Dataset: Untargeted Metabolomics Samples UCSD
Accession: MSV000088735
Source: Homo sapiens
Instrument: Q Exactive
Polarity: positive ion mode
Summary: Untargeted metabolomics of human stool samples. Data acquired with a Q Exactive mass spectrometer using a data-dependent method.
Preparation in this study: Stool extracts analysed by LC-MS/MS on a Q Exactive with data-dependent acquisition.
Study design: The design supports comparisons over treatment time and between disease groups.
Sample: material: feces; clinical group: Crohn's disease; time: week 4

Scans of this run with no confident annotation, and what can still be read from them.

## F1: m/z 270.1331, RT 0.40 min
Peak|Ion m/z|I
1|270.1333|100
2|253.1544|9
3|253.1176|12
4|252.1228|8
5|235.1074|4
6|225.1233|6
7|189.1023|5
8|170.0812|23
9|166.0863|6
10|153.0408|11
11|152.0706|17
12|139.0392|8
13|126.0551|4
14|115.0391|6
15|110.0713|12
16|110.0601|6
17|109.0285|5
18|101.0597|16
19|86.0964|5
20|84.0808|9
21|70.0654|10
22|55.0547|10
Likely formula C13H19NO5 ([M+H]+, ion C13H20NO5+). Class: Phenols. A better scan would help confirm this. Estimated probability 0.87.
Peaks:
- 270.1333 C13H20NO5+ (precursor)
- 252.1228 C13H18NO4+ loss of H2O
- 170.0812 C8H12NO3+
- 166.0863 C9H12NO2+
- 152.0706 C8H10NO2+
- 139.0392 C7H7O3+
- 126.0551 C6H8NO2+
- 115.0391 C5H7O3+
- 110.0601 C6H8NO+
- 109.0285 C6H5O2+
- 101.0597 C5H9O2+
- 86.0964 C5H12N+
- 84.0808 C5H10N+
- 70.0654 C4H8N+
- 55.0547 C4H7+

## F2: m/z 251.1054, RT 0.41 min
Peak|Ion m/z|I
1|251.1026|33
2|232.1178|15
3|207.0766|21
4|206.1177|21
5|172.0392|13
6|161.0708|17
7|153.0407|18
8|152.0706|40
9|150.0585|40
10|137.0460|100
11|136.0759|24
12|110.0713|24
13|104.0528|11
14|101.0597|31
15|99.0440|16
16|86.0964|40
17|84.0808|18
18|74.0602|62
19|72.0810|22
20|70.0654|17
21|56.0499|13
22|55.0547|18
Ion formula C9H19N2O4S+; adduct and structure open. Class: Carboxylic acids and derivatives. Estimated probability 0.99.
Peaks:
- 161.0708 C9H9N2O+ loss of H10O3S
- 152.0706 C8H10NO2+ loss of CH9NO2S
- 150.0585 C5H12NO2S+
- 136.0759 C8H10NO+
- 104.0528 C4H10NS+
- 101.0597 C5H9O2+
- 99.0440 C5H7O2+
- 86.0964 C5H12N+
- 84.0808 C5H10N+
- 74.0602 C3H8NO+
- 72.0810 C4H10N+
- 70.0654 C4H8N+
- 56.0499 C3H6N+
- 55.0547 C4H7+

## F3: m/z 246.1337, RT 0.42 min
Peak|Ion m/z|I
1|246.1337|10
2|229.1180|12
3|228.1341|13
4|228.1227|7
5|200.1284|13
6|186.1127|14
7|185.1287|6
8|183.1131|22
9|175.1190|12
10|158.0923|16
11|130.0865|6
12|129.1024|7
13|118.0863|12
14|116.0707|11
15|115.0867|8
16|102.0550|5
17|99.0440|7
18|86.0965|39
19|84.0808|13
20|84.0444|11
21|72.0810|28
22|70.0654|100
Likely formula C11H19NO5 ([M+H]+, ion C11H20NO5+). Estimated probability 0.80.
Peaks:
- 246.1337 C11H20NO5+ (precursor)
- 228.1227 C11H18NO4+ loss of H2O
- 200.1284 C10H18NO3+ loss of CH2O2
- 186.1127 C9H16NO3+ loss of C2H4O2
- 130.0865 C6H12NO2+
- 118.0863 C5H12NO2+
- 116.0707 C5H10NO2+
- 102.0550 C4H8NO2+
- 99.0440 C5H7O2+
- 86.0965 C5H12N+
- 84.0808 C5H10N+
- 84.0444 C4H6NO+
- 72.0810 C4H10N+
- 70.0654 C4H8N+

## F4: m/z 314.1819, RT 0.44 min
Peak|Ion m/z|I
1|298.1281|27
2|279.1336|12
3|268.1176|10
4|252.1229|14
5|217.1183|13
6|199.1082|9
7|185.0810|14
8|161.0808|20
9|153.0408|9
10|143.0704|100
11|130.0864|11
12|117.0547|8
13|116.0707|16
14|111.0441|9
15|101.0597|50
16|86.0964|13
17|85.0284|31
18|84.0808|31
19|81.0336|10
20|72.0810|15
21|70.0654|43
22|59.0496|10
Best ion formula, uncertain: C12H28NO8+. Estimated probability 0.81.
Peaks:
- 185.0810 C9H13O4+
- 161.0808 C7H13O4+
- 143.0704 C7H11O3+
- 117.0547 C5H9O3+
- 111.0441 C6H7O2+
- 101.0597 C5H9O2+
- 85.0284 C4H5O2+
- 81.0336 C5H5O+
- 59.0496 C3H7O+

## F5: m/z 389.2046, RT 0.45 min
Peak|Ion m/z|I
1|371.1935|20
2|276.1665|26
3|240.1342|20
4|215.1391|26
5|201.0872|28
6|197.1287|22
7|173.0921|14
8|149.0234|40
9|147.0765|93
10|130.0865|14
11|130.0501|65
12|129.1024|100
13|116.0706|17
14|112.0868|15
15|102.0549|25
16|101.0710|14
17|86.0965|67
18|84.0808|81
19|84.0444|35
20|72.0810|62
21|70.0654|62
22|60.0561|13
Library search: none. Tentative formulas, best first: C19H30N2NaO5+ (score 0.42, explains 93%). Precursor loses H2O to 371.1935. Small ions: 173.0921 C7H13N2O3+, 147.0765 C5H11N2O3+, 130.0865 C6H12NO2+, 130.0501 C5H8NO3+, 129.1024 C6H13N2O+, 116.0706 C5H10NO2+, 112.0868 C5H10N3+, 102.0549 C4H8NO2+, 101.0710 C4H9N2O+, 86.0965 C5H12N+, 84.0808 C5H10N+, 84.0444 C4H6NO+, 72.0810 C4H10N+, 70.0654 C4H8N+. Possible markers: 86.0965 (leucine or isoleucine immonium), 84.0808 (lysine or pipecolate immonium), 84.0444 (glutamate or glutamine fragment).

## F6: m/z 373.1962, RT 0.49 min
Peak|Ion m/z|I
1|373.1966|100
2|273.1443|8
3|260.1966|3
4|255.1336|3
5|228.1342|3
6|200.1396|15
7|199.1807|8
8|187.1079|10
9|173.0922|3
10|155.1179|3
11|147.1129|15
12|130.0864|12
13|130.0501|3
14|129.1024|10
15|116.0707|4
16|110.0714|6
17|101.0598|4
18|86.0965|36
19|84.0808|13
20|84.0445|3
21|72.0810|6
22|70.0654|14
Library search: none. No confident formula. Small ions: 173.0922 C7H13N2O3+, 155.1179 C8H15N2O+, 147.1129 C6H15N2O2+, 130.0864 C6H12NO2+, 130.0501 C5H8NO3+, 129.1024 C6H13N2O+, 116.0707 C5H10NO2+, 110.0714 C5H8N3+, 101.0598 C5H9O2+, 86.0965 C5H12N+, 84.0808 C5H10N+, 84.0445 C4H6NO+, 72.0810 C4H10N+, 70.0654 C4H8N+. Possible markers: 110.0714 (histidine immonium), 86.0965 (leucine or isoleucine immonium), 84.0808 (lysine or pipecolate immonium).

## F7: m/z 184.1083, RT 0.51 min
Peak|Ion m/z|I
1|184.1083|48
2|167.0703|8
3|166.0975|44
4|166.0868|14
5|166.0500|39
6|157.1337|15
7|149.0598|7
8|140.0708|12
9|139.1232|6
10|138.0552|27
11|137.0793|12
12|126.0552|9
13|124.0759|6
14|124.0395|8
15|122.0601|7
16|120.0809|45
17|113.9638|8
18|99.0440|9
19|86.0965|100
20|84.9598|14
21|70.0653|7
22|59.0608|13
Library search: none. Tentative formulas, best first: C8H14N3O2+ (score 0.70, explains 61%). The first would be C8H13N3O2 as [M+H]+. Under C8H14N3O2+: fragments: 166.0975 C8H12N3O+, 140.0708 C7H10NO2+, 138.0552 C7H8NO2+, 126.0552 C6H8NO2+, 124.0759 C7H10NO+, 124.0395 C6H6NO2+, 122.0601 C7H8NO+, 99.0440 C5H7O2+, 86.0965 C5H12N+, 70.0653 C4H8N+, 59.0608 C2H7N2+. Precursor loses H2O to 166.0975.

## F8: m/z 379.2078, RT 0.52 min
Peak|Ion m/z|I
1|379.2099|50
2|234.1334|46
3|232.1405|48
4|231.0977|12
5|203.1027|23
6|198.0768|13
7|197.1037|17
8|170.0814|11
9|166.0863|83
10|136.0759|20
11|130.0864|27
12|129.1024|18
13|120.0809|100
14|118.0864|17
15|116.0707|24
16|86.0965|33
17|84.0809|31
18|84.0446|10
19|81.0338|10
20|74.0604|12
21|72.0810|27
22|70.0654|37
Likely formula C16H30N2O8 ([M+H]+, ion C16H31N2O8+). A better scan would help confirm this. Estimated probability 0.88.
Peaks:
- 379.2099 C16H31N2O8+ (precursor)
- 234.1334 C10H20NO5+
- 231.0977 C9H15N2O5+
- 203.1027 C8H15N2O4+
- 198.0768 C9H12NO4+
- 170.0814 C8H12NO3+
- 166.0863 C9H12NO2+
- 136.0759 C8H10NO+
- 130.0864 C6H12NO2+
- 129.1024 C6H13N2O+
- 120.0809 C8H10N+
- 118.0864 C5H12NO2+
- 116.0707 C5H10NO2+
- 86.0965 C5H12N+
- 84.0809 C5H10N+
- 84.0446 C4H6NO+
- 81.0338 C5H5O+
- 74.0604 C3H8NO+
- 72.0810 C4H10N+
- 70.0654 C4H8N+
Ranked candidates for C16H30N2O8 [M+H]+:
- 0.10 CC(C)C(NC(=O)C(NCC(=O)C(O)C(O)C(O)CO)C(C)C)C(=O)O (in silico)
- 0.03 CC(C)C(NC(=O)C(NCC1(O)OC(CO)C(O)C1O)C(C)C)C(=O)O (in silico)
- 0.87 none of these
